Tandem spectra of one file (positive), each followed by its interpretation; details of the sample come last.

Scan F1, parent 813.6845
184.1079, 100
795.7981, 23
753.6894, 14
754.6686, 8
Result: Best ion formula, uncertain: C47H94N2O6P+. A better scan would help confirm this. Eluted at 23.1 min.

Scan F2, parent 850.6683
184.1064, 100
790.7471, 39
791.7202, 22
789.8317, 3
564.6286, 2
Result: Best ion formula, uncertain: C50H93NO7P+. A better scan would help confirm this. Much of the strong signal is not assigned to this ion. Eluted at 23.1 min.

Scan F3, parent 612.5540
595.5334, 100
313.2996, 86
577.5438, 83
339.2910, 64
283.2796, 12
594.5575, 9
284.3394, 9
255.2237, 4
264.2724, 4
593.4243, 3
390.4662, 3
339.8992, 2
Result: Best ion formula, uncertain: C37H74NO5+. A better scan would help confirm this. Eluted at 23.3 min.

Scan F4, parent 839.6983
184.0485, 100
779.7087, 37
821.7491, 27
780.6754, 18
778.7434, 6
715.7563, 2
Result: Best ion formula, uncertain: C49H96N2O6P+. A better scan would help confirm this. Eluted at 23.3 min.

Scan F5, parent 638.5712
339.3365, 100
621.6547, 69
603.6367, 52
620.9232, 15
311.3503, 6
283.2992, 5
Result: Ion formula C39H76NO5+; adduct and structure open. A better scan would help confirm this. Much of the strong signal is not assigned to this ion. Eluted at 23.4 min.

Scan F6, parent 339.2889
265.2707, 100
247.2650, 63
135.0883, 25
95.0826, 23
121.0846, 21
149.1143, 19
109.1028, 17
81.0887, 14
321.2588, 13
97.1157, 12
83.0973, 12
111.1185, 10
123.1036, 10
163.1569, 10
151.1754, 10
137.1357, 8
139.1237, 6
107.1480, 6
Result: Ion formula C21H39O3+; adduct and structure open. A better scan would help confirm this. Eluted at 23.4 min.

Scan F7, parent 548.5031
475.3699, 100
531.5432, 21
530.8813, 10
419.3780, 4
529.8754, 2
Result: Ion formula C35H66NO3+; adduct and structure open. A better scan would help confirm this. Much of the strong signal is not assigned to this ion. Eluted at 23.4 min.

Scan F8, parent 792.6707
264.2692, 100 C18H34N+
265.2726, 17
282.2801, 15 C18H36NO+
252.2698, 14 C17H34N+
614.6257, 5 C42H80NO+ loss of C6H10O6
630.6212, 3
612.6108, 3
283.2834, 3
253.2732, 2
Result: A weak lead: HexCer 42:2;O2, C48H91NO8, [M+H-H2O]+. Estimated probability 0.70. Eluted at 23.4 min.

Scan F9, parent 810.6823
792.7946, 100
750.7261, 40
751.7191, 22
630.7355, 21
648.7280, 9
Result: Ion formula C48H92NO8+; adduct and structure open. A better scan would help confirm this. Much of the strong signal is not assigned to this ion. Eluted at 23.5 min.

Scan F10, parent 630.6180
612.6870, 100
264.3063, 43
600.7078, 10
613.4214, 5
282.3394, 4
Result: Ion formula C42H80NO2+; adduct and structure open. A better scan would help confirm this. Much of the strong signal is not assigned to this ion. Eluted at 23.5 min.

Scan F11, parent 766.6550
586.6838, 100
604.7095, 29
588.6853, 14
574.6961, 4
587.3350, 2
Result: Ion formula C46H88NO7+; adduct and structure open. A better scan would help confirm this. Much of the strong signal is not assigned to this ion. Eluted at 23.5 min.

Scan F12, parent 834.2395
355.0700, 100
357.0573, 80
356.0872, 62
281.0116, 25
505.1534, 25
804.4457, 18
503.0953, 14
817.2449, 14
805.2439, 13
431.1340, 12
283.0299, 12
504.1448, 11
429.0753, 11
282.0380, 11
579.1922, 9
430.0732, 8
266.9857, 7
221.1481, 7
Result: Likely siloxane background ion. A better scan would help confirm this. Estimated probability 0.93. Eluted at 23.5 min.

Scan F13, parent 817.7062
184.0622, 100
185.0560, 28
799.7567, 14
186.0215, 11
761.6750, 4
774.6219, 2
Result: Best ion formula, uncertain: C47H96N2O6P+. What was isolated is the M+2 isotope of that ion. Eluted at 23.6 min.

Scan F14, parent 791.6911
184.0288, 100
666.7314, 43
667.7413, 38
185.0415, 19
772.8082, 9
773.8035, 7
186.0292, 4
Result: Best ion formula, uncertain: C45H94N2O6P+. What was isolated is the M+2 isotope of that ion. Eluted at 23.6 min.

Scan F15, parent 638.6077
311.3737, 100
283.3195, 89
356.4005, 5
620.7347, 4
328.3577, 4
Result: Best ion formula, uncertain: C40H80NO4+. Much of the strong signal is not assigned to this ion. Eluted at 23.6 min.

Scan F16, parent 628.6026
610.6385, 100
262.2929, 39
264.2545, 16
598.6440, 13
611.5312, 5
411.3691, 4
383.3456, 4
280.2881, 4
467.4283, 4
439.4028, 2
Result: Ion formula C42H78NO2+; adduct and structure open. A better scan would help confirm this. Much of the strong signal is not assigned to this ion. Eluted at 23.7 min.

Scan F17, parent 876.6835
184.0608, 100 C8H10NO4+
526.4335, 16
185.0657, 6
527.4163, 5
590.5524, 4 C38H72NO3+
Result: Probably PC O-44:6, C52H94NO7P, as [M+H]+. A better scan would help confirm this. Estimated probability 0.75. Eluted at 23.7 min.

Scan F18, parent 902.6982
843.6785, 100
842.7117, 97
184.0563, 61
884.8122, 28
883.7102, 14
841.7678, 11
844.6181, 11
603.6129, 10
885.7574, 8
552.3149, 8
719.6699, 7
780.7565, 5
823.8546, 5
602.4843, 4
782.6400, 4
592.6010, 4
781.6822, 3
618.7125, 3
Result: Best ion formula, uncertain: C54H97NO7P+. A better scan would help confirm this. Eluted at 23.8 min.

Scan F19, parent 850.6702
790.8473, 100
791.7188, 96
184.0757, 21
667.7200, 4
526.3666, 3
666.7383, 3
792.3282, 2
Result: Best ion formula, uncertain: C50H93NO7P+. A better scan would help confirm this. Much of the strong signal is not assigned to this ion. Eluted at 23.8 min.

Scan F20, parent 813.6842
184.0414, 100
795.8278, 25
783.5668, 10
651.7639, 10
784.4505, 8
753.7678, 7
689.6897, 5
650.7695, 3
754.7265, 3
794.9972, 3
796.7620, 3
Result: Best ion formula, uncertain: C47H94N2O6P+. A better scan would help confirm this. Eluted at 23.9 min.

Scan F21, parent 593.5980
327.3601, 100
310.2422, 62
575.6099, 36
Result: Best ion formula, uncertain: C38H77N2O2+. A better scan would help confirm this. Eluted at 23.9 min.

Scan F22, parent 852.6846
184.0645, 100
792.6791, 10 C49H93O5P+•
793.7052, 7
566.4930, 3
Result: Best ion formula, uncertain: C50H95NO7P+. A better scan would help confirm this. Estimated probability 0.79. Eluted at 23.9 min.

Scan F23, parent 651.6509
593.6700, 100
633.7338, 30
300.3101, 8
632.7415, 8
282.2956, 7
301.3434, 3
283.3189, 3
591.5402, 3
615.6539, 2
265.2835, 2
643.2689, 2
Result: Likely inorganic or metal-containing ion. A better scan would help confirm this. Estimated probability 0.78. Eluted at 23.9 min.

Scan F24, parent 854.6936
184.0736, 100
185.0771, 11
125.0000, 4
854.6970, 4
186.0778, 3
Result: Probably PC O-42:4, C50H94NO7P, as [M+H]+. What was isolated is the M+2 isotope of that ion. Estimated probability 0.70. Eluted at 23.9 min.

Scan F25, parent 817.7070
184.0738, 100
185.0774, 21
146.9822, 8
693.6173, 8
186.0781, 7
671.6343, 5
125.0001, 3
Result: A weak lead: SM 42:1;O2, C47H95N2O6P, [M+H]+. What was isolated is the M+2 isotope of that ion. Estimated probability 0.50. Eluted at 24.1 min.

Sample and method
Sample origin: Homo sapiens
Instrument: LTQ Velos ETD
Clinical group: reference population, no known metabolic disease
Method: LC-MS/MS lipidomics positive mode
Material: blood plasma
Project: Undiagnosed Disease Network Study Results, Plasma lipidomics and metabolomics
